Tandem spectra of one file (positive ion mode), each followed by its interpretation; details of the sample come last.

spec = Spectrum(spectrum_id=1, precursor_mz=349.1770, z="1+", peak_mz=[83.0856,86.0602,108.0807,109.1012,123.0808,126.0918,148.0755,196.0973,208.1335,224.1280,225.1314,229.1333,257.1283,258.1320,259.1443,285.1243,303.1340,304.1361], i=[5,6,7,3,4,6,4,18,9,100,13,5,67,13,6,13,31,6], assignment=["C6H11+","C4H8NO+","C7H10N+","","","C7H12NO+","","C10H14NO3+","C12H18NO2+","C12H18NO3+","","C14H17N2O+","C15H17N2O2+ (loss of C3H8O3)","","C15H19N2O2+ (loss of C3H6O3)","C16H17N2O3+ (loss of C2H8O2)","C16H19N2O4+ (loss of C2H6O)",""])
Interpretation: Ion formula probably C18H25N2O5+. A better scan would help confirm this. Confidence 0.64. tR 3.4 min.

spec = Spectrum(spectrum_id=2, precursor_mz=347.1608, z="1+", peak_mz=[196.0971,222.1125,224.1280,229.0970,241.0970,242.1005,255.1123,257.1282,265.1169,283.1076,284.1109,285.1234,285.1849,295.0962,301.1180,302.1212,303.1337,303.1954], i=[14,44,90,16,75,12,40,21,12,100,23,43,10,12,50,13,30,10], assignment=["C10H14NO3+","C12H16NO3+","C12H18NO3+","C13H13N2O2+","C14H13N2O2+","","C15H15N2O2+ (loss of C3H8O3)","C15H17N2O2+ (loss of C3H6O3)","","C16H15N2O3+ (loss of C2H8O2)","","C16H17N2O3+ (loss of C2H6O2)","","","C16H17N2O4+ (loss of C2H6O)","","C16H19N2O4+ (loss of C2H4O)",""])
Interpretation: Ion formula probably C18H23N2O5+. Confidence 0.60. tR 3.5 min.

spec = Spectrum(spectrum_id=3, precursor_mz=401.2065, z="1+", peak_mz=[55.0546,69.0702,70.0654,81.0336,83.0856,91.8880,126.0914,137.0598,148.0734,216.1017,217.0967,230.1173,244.0942,258.1120,260.1273,276.1229,277.1276,401.2068], i=[4,4,4,6,7,3,8,6,5,14,4,9,9,24,4,100,15,5], assignment=["","","C4H8N+","C5H5O+","C6H11+","","C7H12NO+","C8H9O2+","","C13H14NO2+","C12H13N2O2+","C14H16NO2+","","C15H16NO3+","C15H18NO3+","C15H18NO4+","","C22H29N2O5+ precursor"])
Interpretation: Composition C22H29N2O5+; not identified further. A better scan would help confirm this. Confidence 0.91. tR 3.5 min.

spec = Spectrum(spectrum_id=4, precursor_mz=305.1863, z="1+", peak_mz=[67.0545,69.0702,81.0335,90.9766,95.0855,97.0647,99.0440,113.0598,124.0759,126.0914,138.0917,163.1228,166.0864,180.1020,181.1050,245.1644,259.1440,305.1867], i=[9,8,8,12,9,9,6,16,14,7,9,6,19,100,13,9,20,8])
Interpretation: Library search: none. Formula candidates: C17H25N2O3+ (score 0.15, explains 86%). Losses from the precursor: C2H6O to 259.1440. Small ions: 166.0864 C9H12NO2+, 163.1228 C10H15N2+, 138.0917 C8H12NO+, 126.0914 C7H12NO+, 124.0759 C7H10NO+, 113.0598 C6H9O2+, 99.0440 C5H7O2+, 97.0647 C6H9O+, 95.0855 C7H11+, 81.0335 C5H5O+, 69.0702 C5H9+, 67.0545 C5H7+. tR 3.4 min.

spec = Spectrum(spectrum_id=5, precursor_mz=309.0871, z="1+", peak_mz=[81.0700,85.0285,91.8893,93.0698,101.0597,108.0444,121.1013,128.1071,156.0114,156.0768,166.0864,206.0838,245.1029,263.0813,264.0847,281.0919,282.0956,309.0868], i=[3,17,4,3,3,5,4,7,8,14,3,4,3,100,18,41,8,91], assignment=["","C4H5O2+","","","","C6H6NO+","","","","","","","","C16H11N2O2+ (loss of CH2O2)","","C16H13N2O3+ (loss of CO)","","C17H13N2O4+ precursor"])
Interpretation: [M+H]+ of C17H12N2O4, probably Flazin, O=C(O)c1cc2c([nH]c3ccccc32)c(-c2ccc(CO)o2)n1. Class: Harmala alkaloids. Confidence 0.77. tR 3.5 min.
Ranked candidates for C17H12N2O4 [M+H]+: Flazin, O=C(O)c1cc2c([nH]c3ccccc32)c(-c2ccc(CO)o2)n1, p=77%; not listed, p=23%

spec = Spectrum(spectrum_id=6, precursor_mz=415.2227, z="1+", peak_mz=[71.0858,81.0336,126.0915,137.0600,145.1016,152.1067,154.1224,166.0859,168.1017,217.0857,230.1176,232.0967,269.0741,272.1285,290.1384,291.1415,292.1172,293.1858], i=[10,17,12,27,8,14,10,13,32,9,13,15,22,10,100,16,31,9], assignment=["C5H11+","C5H5O+","C7H12NO+","C8H9O2+","C11H13+","C9H14NO+","C9H16NO+","C9H12NO2+","C9H14NO2+","C13H13O3+","C14H16NO2+","C13H14NO3+","","C16H18NO3+","C16H20NO4+","","C15H18NO5+","C16H25N2O3+"])
Interpretation: Ion formula probably C23H31N2O5+. Confidence 0.59. tR 3.7 min.
Ranked candidates for C23H27NO5 [M+NH4]+: COc1ccccc1C1C(C(=O)OCC2CCCO2)=C(C)NC2=C1C(=O)CCC2, p=14%; COc1cccc(C2C(C(=O)OCC3CCCO3)=C(C)NC3=C2C(=O)CCC3)c1, p=5%; not listed, p=81%

spec = Spectrum(spectrum_id=7, precursor_mz=607.3126, z="1+", peak_mz=[124.0758,136.0763,138.0916,164.0704,179.0938,180.1019,181.1053,182.0815,194.0821,287.1390,301.1549,303.1700,304.1742,315.1332,317.1493,318.1526,319.9142,482.2267], i=[9,2,2,3,1,100,7,1,1,1,4,41,7,14,71,6,1,2], assignment=["C7H10NO+","","","","","C10H14NO2+","","","","","","C17H23N2O3+","","C17H19N2O4+","C17H21N2O4+","","",""])
Interpretation: Ion formula probably C33H43N4O7+. Confidence 0.89. tR 3.6 min.

spec = Spectrum(spectrum_id=8, precursor_mz=354.1909, z="1+", peak_mz=[55.0547,81.0699,83.0856,84.0810,101.0596,121.0649,126.0915,127.0949,137.0600,149.0596,150.0916,159.0917,165.0546,188.0708,189.0734,205.0971,211.0962,354.1902], i=[18,5,51,5,6,7,100,11,28,5,7,14,22,19,6,5,6,5], assignment=["C4H7+","C6H9+","C6H11+","C5H10N+","C5H9O2+","C8H9O+","C7H12NO+","","C8H9O2+","C9H9O2+","C9H12NO+","","C9H9O3+","C11H10NO2+","","","C11H15O4+","C18H28NO6+ precursor"])
Interpretation: Ion formula probably C18H28NO6+. Confidence 0.51. tR 3.6 min.

spec = Spectrum(spectrum_id=9, precursor_mz=275.2330, z="1+", peak_mz=[69.0702,81.0702,85.0648,86.0965,95.0857,111.0806,123.0444,139.0762,149.1072,149.1328,150.0917,166.1596,194.1547,212.1645,213.1678,230.1173,230.1749,241.1432], i=[5,7,6,5,9,5,7,4,22,12,7,8,7,100,18,5,6,5], assignment=["C5H9+","C6H9+","C5H9O+","C5H12N+","C7H11+","C7H11O+","C7H7O2+","C8H11O2+","C9H13N2+","C11H17+","C9H12NO+","C11H20N+","C12H20NO+ (loss of C2H11NO2)","C12H22NO2+ (loss of C2H9NO)","","","C12H24NO3+ (loss of C2H7N)",""])
Interpretation: Ion formula probably C14H31N2O3+. A better scan would help confirm this. Confidence 0.79. tR 3.6 min.

spec = Spectrum(spectrum_id=10, precursor_mz=392.1038, z="1+", peak_mz=[57.0703,71.0858,91.8890,95.0854,97.0648,149.0234,150.0267,167.0339,253.0800,255.1591,279.0950,330.1032,344.1364,348.1141,355.2632,356.2661,373.2731,392.1037], i=[15,15,3,3,3,100,14,10,3,4,12,3,11,3,9,5,4,15], assignment=["C4H9+","C5H11+","","","","C8H5O3+","","","","","C17H15N2S+","","C19H19N3NaO2+ (loss of OS)","","","","","C19H19N3NaO3S+ precursor"])
Interpretation: Ion C19H19N3NaO3S+, likely [M+Na]+ of C19H19N3O3S; structure open. Another ion of the same compound would help confirm this. Confidence 0.84. tR 3.6 min.

spec = Spectrum(spectrum_id=11, precursor_mz=307.2024, z="1+", peak_mz=[55.0547,81.0698,83.0856,85.0649,90.9765,95.0855,98.0602,111.0803,122.0964,123.0805,123.1001,126.0913,126.1280,164.1072,182.1177,183.1213,247.1801,307.2014], i=[4,5,4,6,3,6,4,3,39,3,3,11,4,10,100,10,14,9], assignment=["","C6H9+","","C5H9O+","","C7H11+","C5H8NO+","","C8H12N+","","","C7H12NO+","","C10H14NO+","C10H16NO2+","","C15H23N2O+ (loss of C2H4O2)","C17H27N2O3+ precursor"])
Interpretation: Ion formula probably C17H27N2O3+. Confidence 0.51. tR 3.7 min.

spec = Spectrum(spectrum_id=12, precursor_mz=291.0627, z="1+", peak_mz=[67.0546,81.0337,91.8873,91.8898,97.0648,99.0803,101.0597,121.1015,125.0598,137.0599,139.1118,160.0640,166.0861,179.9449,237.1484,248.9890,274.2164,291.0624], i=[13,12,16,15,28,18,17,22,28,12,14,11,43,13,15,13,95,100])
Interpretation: Ion formula probably C13H16KO5+. Another ion of the same compound would help confirm this. tR 3.5 min.

spec = Spectrum(spectrum_id=13, precursor_mz=494.2937, z="1+", peak_mz=[396.3257,397.3292,414.3363,415.3396,416.3430,494.2933], i=[28,9,100,32,3,12], assignment=["C27H42NO+ (loss of H2O4S)","","C27H44NO2+ (loss of SO3)","","","C27H44NO5S+ precursor"])
Interpretation: Ion C27H44NO5S+, likely [M+H]+ of C27H43NO5S; structure open. Confidence 0.81. tR 3.5 min.

spec = Spectrum(spectrum_id=14, precursor_mz=195.1383, z="1+", peak_mz=[83.9299,89.0597,95.0855,108.0807,111.0805,113.9637,119.0856,121.1013,125.9642,126.9723,131.9513,135.1169,137.0963,149.1324,149.9615,172.9778,177.1274,195.1387], i=[13,33,15,20,14,22,19,43,15,14,24,16,100,31,30,15,21,22], assignment=["","","C7H11+","","C7H11O+ (loss of C5H8O)","","C9H11+ (loss of C3H8O2)","C9H13+ (loss of C3H6O2)","","","","C10H15+ (loss of C2H4O2)","C9H13O+ (loss of C3H6O)","C11H17+ (loss of CH2O2)","","","C12H17O+ (loss of H2O)","C12H19O2+ precursor"])
Interpretation: Ion C12H19O2+, likely [M+H]+ of C12H18O2; structure open. Confidence 0.82. tR 3.6 min.

spec = Spectrum(spectrum_id=15, precursor_mz=425.2042, z="1+", peak_mz=[81.0699,90.9767,145.1012,147.1169,148.0733,202.0840,243.1375,282.1098,283.1134,307.2418,327.1674,353.2470,354.2506,355.2634,371.2585,372.2604,373.2729,425.2043], i=[10,11,15,11,69,100,13,36,13,10,23,28,29,36,24,11,10,59], assignment=["C6H9+","","C11H13+","C11H15+","C7H11NNaO+","C10H13NNaO2+","C16H19O2+","C15H17NNaO3+","","","C17H24N2NaO3+ (loss of C5H6O2)","","","","","","","C22H30N2NaO5+ precursor"])
Interpretation: Ion formula probably C22H30N2NaO5+. Another ion of the same compound would help confirm this. Confidence 0.77. tR 3.7 min.

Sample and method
Organism or sample type: Homo sapiens
Acquired on: Q Exactive
Preparation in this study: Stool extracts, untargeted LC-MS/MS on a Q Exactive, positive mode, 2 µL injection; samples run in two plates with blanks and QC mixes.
Method: positive mode, Q Exactive
Clinical group: schizophrenia
Material: stool
Project: Schizophrenia and aging study
Keywords: Metabolomics, Stool, LC/MS
